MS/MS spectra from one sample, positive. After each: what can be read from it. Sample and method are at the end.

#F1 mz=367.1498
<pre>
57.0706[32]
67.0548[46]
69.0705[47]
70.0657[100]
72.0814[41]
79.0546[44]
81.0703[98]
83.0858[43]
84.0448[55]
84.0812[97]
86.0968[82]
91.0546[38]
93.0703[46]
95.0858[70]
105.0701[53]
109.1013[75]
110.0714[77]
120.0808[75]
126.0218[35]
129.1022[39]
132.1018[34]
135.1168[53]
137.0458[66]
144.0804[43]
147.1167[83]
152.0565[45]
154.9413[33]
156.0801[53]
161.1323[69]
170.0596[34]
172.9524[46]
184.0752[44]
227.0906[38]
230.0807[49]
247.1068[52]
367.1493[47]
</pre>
Fragments with one fitting formula: 161.1323 C12H17+, 147.1167 C11H15+, 144.0804 C10H10N+, 137.0458 C5H5N4O+, 135.1168 C10H15+, 120.0808 C8H10N+, 110.0714 C5H8N3+, 109.1013 C8H13+, 105.0701 C8H9+, 95.0858 C7H11+, 93.0703 C7H9+, 91.0546 C7H7+, 86.0968 C5H12N+, 84.0812 C5H10N+, 84.0448 C4H6NO+, 83.0858 C6H11+, 81.0703 C6H9+, 79.0546 C6H7+, 72.0814 C4H10N+, 70.0657 C4H8N+, 69.0705 C5H9+, 67.0548 C5H7+, 57.0706 C4H9+. Formula: undetermined. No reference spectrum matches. RT 0.5 min.

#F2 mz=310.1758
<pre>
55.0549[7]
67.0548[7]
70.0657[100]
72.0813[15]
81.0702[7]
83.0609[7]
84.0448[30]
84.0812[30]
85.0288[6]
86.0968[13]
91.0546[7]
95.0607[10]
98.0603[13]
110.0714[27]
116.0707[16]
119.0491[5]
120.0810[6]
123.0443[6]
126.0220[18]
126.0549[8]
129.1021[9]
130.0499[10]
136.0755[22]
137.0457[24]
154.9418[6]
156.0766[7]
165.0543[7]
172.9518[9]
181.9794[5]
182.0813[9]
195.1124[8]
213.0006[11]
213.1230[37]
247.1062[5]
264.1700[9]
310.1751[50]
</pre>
Tentatively Pro-Pro-Pro, O=C(O)C1CCCN1C(=O)C1CCCN1C(=O)C1CCCN1 or a related isomer (C15H23N3O4, [M+H]+). RT 0.5 min.
Fragment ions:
- m/z 310.1751 C15H24N3O4+ precursor
- m/z 264.1700 C14H22N3O2+ (CH2O2 lost)
- m/z 213.1230 C10H17N2O3+ (C5H7NO lost)
- m/z 195.1124 C10H15N2O2+
- m/z 182.0813 C9H12NO3+
- m/z 165.0543 C9H9O3+
- m/z 156.0766 C6H10N3O2+
- m/z 136.0755 C8H10NO+
- m/z 130.0499 C5H8NO3+
- m/z 129.1021 C6H13N2O+
- m/z 126.0549 C6H8NO2+
- m/z 123.0443 C7H7O2+
- m/z 120.0810 C8H10N+
- m/z 119.0491 C8H7O+
- m/z 116.0707 C5H10NO2+
- m/z 110.0714 C5H8N3+
- m/z 98.0603 C5H8NO+
- m/z 95.0607 C5H7N2+
- m/z 91.0546 C7H7+
- m/z 86.0968 C5H12N+
- m/z 85.0288 C4H5O2+
- m/z 84.0812 C5H10N+
- m/z 84.0448 C4H6NO+
- m/z 83.0609 C4H7N2+
- m/z 81.0702 C6H9+
- m/z 72.0813 C4H10N+
- m/z 70.0657 C4H8N+
- m/z 67.0548 C5H7+
- m/z 55.0549 C4H7+
Possible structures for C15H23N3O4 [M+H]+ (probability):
- 0.64 Pro-Pro-Pro, O=C(O)C1CCCN1C(=O)C1CCCN1C(=O)C1CCCN1
- 0.36 other

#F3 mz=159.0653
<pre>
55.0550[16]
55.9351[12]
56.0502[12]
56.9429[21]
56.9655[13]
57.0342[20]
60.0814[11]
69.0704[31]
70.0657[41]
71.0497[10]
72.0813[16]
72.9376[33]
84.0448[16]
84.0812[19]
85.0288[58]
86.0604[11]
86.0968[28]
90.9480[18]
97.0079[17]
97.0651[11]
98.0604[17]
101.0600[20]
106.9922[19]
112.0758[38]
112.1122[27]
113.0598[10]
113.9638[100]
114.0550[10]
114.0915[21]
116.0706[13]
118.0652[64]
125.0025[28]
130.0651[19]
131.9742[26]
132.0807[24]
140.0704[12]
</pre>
Fragments with one fitting formula: 114.0550 C5H8NO2+, 113.0598 C6H9O2+, 101.0600 C5H9O2+, 98.0604 C5H8NO+, 97.0651 C6H9O+, 86.0604 C4H8NO+, 85.0288 C4H5O2+, 84.0448 C4H6NO+, 71.0497 C4H7O+, 69.0704 C5H9+, 57.0342 C3H5O+, 56.0502 C3H6N+, 55.0550 C4H7+. Formula: undetermined. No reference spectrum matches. RT 0.5 min.

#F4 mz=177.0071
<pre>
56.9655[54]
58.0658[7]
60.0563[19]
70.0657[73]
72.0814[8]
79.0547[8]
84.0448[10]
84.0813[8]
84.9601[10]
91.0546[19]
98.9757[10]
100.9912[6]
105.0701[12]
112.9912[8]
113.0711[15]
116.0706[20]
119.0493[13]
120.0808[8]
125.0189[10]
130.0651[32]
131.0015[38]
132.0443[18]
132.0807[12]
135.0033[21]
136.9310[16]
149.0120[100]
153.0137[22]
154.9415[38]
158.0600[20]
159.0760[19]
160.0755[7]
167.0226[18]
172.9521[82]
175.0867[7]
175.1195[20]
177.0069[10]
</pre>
Reads as iron adduct ion (FeC2H9N4O2+). A better scan would help confirm this. RT 0.5 min.

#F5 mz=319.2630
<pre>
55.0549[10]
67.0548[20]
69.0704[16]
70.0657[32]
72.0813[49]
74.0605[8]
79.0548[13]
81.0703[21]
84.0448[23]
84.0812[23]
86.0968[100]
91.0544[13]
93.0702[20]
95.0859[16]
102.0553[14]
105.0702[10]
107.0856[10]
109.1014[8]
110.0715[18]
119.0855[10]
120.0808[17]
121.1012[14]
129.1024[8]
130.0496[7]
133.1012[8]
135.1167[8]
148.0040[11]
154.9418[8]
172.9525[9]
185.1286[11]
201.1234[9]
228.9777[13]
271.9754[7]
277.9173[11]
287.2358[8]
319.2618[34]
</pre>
Fragments with one fitting formula: 135.1167 C10H15+, 133.1012 C10H13+, 119.0855 C9H11+, 110.0715 C5H8N3+, 109.1014 C8H13+, 107.0856 C8H11+, 105.0702 C8H9+, 102.0553 C4H8NO2+, 95.0859 C7H11+, 93.0702 C7H9+, 91.0544 C7H7+, 86.0968 C5H12N+, 84.0812 C5H10N+, 84.0448 C4H6NO+, 81.0703 C6H9+, 79.0548 C6H7+, 74.0605 C3H8NO+, 72.0813 C4H10N+, 70.0657 C4H8N+, 69.0704 C5H9+, 67.0548 C5H7+, 55.0549 C4H7+. Formula: undetermined. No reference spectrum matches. RT 0.6 min.

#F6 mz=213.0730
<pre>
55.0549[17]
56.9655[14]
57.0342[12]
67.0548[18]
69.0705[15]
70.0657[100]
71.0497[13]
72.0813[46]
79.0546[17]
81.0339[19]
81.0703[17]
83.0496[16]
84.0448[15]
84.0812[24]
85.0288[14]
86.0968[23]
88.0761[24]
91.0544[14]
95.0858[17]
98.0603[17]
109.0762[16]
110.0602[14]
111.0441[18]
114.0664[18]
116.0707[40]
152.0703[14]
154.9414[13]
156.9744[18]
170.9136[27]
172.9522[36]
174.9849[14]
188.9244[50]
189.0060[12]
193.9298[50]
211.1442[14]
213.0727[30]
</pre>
Fragments with one fitting formula: 114.0664 C4H8N3O+, 110.0602 C6H8NO+, 109.0762 C6H9N2+, 85.0288 C4H5O2+, 83.0496 C5H7O+, 81.0703 C6H9+, 71.0497 C4H7O+, 69.0705 C5H9+, 67.0548 C5H7+, 57.0342 C3H5O+, 55.0549 C4H7+. Formula: undetermined. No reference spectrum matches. RT 0.6 min.

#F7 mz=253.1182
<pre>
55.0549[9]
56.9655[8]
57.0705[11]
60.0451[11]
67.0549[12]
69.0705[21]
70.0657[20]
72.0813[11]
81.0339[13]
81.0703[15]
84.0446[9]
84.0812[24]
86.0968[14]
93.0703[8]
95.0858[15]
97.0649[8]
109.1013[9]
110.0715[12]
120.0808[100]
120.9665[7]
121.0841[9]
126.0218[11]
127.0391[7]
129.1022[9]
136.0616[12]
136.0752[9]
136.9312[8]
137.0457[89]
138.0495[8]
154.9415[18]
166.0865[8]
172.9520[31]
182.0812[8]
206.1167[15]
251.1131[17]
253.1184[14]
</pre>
Tentative composition C12H17N2O4+. RT 0.6 min.
Fragment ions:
- m/z 253.1184 C12H17N2O4+ precursor
- m/z 182.0812 C9H12NO3+ (C3H5NO lost)
- m/z 166.0865 C9H12NO2+ (C3H5NO2 lost)
- m/z 136.0752 C8H10NO+
- m/z 136.0616 C4H10NO4+
- m/z 129.1022 C6H13N2O+
- m/z 127.0391 C6H7O3+
- m/z 120.0808 C8H10N+
- m/z 109.1013 C8H13+
- m/z 97.0649 C6H9O+
- m/z 95.0858 C7H11+
- m/z 93.0703 C7H9+
- m/z 86.0968 C5H12N+
- m/z 84.0812 C5H10N+
- m/z 84.0446 C4H6NO+
- m/z 81.0703 C6H9+
- m/z 81.0339 C5H5O+
- m/z 72.0813 C4H10N+
- m/z 70.0657 C4H8N+
- m/z 69.0705 C5H9+
- m/z 67.0549 C5H7+
- m/z 60.0451 C2H6NO+
- m/z 57.0705 C4H9+
- m/z 55.0549 C4H7+
Possible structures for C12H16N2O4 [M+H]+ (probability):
- 0.15 Ser-phe, NC(CO)C(=O)NC(Cc1ccccc1)C(=O)O
- 0.03 H-Phe-Ser-OH, NC(Cc1ccccc1)C(=O)NC(CO)C(=O)O
- 0.82 other

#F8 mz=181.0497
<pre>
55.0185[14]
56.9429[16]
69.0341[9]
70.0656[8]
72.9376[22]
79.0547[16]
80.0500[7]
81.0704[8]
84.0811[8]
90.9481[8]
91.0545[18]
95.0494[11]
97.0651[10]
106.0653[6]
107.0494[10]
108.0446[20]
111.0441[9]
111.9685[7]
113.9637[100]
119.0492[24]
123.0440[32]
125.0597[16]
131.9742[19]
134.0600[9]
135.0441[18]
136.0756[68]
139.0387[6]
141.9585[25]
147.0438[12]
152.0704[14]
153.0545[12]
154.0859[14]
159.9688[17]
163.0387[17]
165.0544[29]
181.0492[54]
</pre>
Tentative composition C9H9O4+. This spectrum alone may not be enough to confirm it. Much of the strong signal is not assigned to this ion. RT 0.6 min.

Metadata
Organism or sample type: Mus musculus
MS platform: Q Exactive Plus
Treatment: uninfected, no treatment
Time: 17 days after infection
Strain: C3H/HeJ
Material: oesophagus
Method: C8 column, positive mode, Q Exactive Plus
Health: healthy
Title: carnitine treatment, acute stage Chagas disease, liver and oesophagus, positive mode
